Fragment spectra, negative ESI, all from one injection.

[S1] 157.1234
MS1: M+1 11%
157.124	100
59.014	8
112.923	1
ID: Likely formula C9H18O2 ([M-H]-, ion C9H17O2-). Estimated probability 0.98. It comes off at 61 s. CE 77.
Candidates for C9H18O2 [M-H]-, with the chance of each: 3-ethyl-3,4-dimethylpentanoic acid, CCC(C)(CC(=O)O)C(C)C, p=0.04; 3,5,5-trimethyl-hexanoic acid, CC(CC(=O)O)CC(C)(C)C, p=0.04; Heptyl acetate, CCCCCCCOC(C)=O, p=0.04; not listed, p=0.88
Annotated peaks: m/z 157.124 C9H17O2- (precursor); m/z 59.014 C2H3O2-

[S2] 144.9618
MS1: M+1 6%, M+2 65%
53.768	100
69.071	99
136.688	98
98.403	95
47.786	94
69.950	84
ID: The ion is C6H3Cl2-. Possibly formed in the source. Some main peaks are unassigned, so the spectrum may be mixed. It comes off at 66 s. CE 77.

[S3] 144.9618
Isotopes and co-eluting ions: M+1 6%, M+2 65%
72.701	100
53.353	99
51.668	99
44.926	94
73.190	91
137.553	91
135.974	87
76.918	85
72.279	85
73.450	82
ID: Tentative composition C6H3Cl2-. Some main peaks are unassigned, so the spectrum may be mixed. It comes off at 71 s. CE 77.

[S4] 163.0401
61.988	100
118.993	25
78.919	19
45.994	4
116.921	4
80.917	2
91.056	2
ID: The ion is C9H7O3-. Some main peaks are unassigned, so the spectrum may be mixed. The spectrum may be mixed. It comes off at 75 s. CE 77.

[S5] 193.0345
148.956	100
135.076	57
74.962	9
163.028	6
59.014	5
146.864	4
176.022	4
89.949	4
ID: Reads as inorganic or metal-containing ion. Estimated probability 0.80. The spectrum may be mixed. It comes off at 81 s. CE 77.

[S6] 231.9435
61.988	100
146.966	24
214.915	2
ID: Reads as inorganic or metal-containing ion. Estimated probability 0.80. It comes off at 83 s. CE 77.

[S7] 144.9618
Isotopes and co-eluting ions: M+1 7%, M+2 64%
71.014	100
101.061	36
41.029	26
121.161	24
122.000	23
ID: The ion is C6H3Cl2-. Possibly formed in the source. Some main peaks are unassigned, so the spectrum may be mixed. It comes off at 88 s. CE 77.

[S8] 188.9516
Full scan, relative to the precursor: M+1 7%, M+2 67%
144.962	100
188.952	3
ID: Likely formula C7H4Cl2O2 ([M-H]-, ion C7H3Cl2O2-). A better scan would help confirm this. Estimated probability 0.92. It comes off at 99 s. CE 77.
Candidates for C7H4Cl2O2 [M-H]-, with the chance of each: 2,4-Dichlorobenzoic acid, O=C(O)c1ccc(Cl)cc1Cl, p=0.37; 3,4-dichlorobenzoic acid, O=C(O)c1ccc(Cl)c(Cl)c1, p=0.11; 2,5-dichlorobenzoic acid, O=C(O)c1cc(Cl)ccc1Cl, p=0.10; not listed, p=0.42
Annotated peaks: m/z 188.952 C7H3Cl2O2- (precursor); m/z 144.962 C6H3Cl2-

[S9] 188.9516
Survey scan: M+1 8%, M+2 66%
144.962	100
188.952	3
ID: Likely formula C7H4Cl2O2 ([M-H]-, ion C7H3Cl2O2-). A better scan would help confirm this. Estimated probability 0.92. It comes off at 108 s. CE 77.
Candidates for C7H4Cl2O2 [M-H]-, with the chance of each: 2,4-Dichlorobenzoic acid, O=C(O)c1ccc(Cl)cc1Cl, p=0.37; 3,4-dichlorobenzoic acid, O=C(O)c1ccc(Cl)c(Cl)c1, p=0.14; 2,5-dichlorobenzoic acid, O=C(O)c1cc(Cl)ccc1Cl, p=0.12; not listed, p=0.37
Annotated peaks: m/z 188.952 C7H3Cl2O2- (precursor); m/z 144.962 C6H3Cl2-

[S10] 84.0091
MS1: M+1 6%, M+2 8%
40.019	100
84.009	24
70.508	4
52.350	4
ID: The ion is C3H2NO2-. A better scan would help confirm this. Estimated probability 0.98. It comes off at 174 s. CE 77.
Candidates for C3H3NO2 [M-H]-, with the chance of each: Cyanoacetic acid, N#CCC(=O)O, p=0.37; not listed, p=0.63
Annotated peaks: m/z 84.009 C3H2NO2- (precursor); m/z 40.019 C2H2N-

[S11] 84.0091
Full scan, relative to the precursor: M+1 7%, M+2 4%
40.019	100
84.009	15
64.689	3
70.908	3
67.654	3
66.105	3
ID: The ion is C3H2NO2-. Estimated probability 1.00. It comes off at 179 s. CE 77.
Candidates for C3H3NO2 [M-H]-, with the chance of each: Cyanoacetic acid, N#CCC(=O)O, p=0.17; not listed, p=0.83
Annotated peaks: m/z 84.009 C3H2NO2- (precursor); m/z 40.019 C2H2N-

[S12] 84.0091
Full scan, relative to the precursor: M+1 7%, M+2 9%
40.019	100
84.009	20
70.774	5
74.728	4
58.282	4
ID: The ion is C3H2NO2-. A better scan would help confirm this. Estimated probability 0.98. It comes off at 190 s. CE 77.
Candidates for C3H3NO2 [M-H]-, with the chance of each: Cyanoacetic acid, N#CCC(=O)O, p=0.15; not listed, p=0.85
Annotated peaks: m/z 84.009 C3H2NO2- (precursor); m/z 40.019 C2H2N-

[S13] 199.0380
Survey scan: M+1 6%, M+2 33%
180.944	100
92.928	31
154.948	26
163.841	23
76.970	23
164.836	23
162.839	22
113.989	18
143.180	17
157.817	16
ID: Reads as inorganic or metal-containing ion. Estimated probability 0.80. It comes off at 216 s. CE 77.

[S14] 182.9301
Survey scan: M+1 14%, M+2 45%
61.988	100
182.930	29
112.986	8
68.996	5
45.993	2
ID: Reads as inorganic or metal-containing ion. Estimated probability 0.80. It comes off at 221 s. CE 77.

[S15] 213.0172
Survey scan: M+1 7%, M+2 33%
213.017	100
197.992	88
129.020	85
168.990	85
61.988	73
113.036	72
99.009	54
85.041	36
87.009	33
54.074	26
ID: The ion is C6H10ClO6-. A better scan would help confirm this. It comes off at 223 s. CE 77.

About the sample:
Source: Mus musculus
MS platform: Thermo orbitrap exploris 240
Study design: Differentiated mouse brown adipocytes, control (empty vector) and MBC knockout, were traced with 13C-labelled branched-chain amino acids (Leu, Ile, Val) to follow carbon flux. Cells were collected at 2, 6 and 24 h after switching to the tracer medium, with unlabeled control cells.
Run details: treatment: 13C-labelled BCAA (Leu, Ile, Val) tracer; time: 2 h; genotype: control (empty vector); material: differentiated brown adipocytes; Cell
Title: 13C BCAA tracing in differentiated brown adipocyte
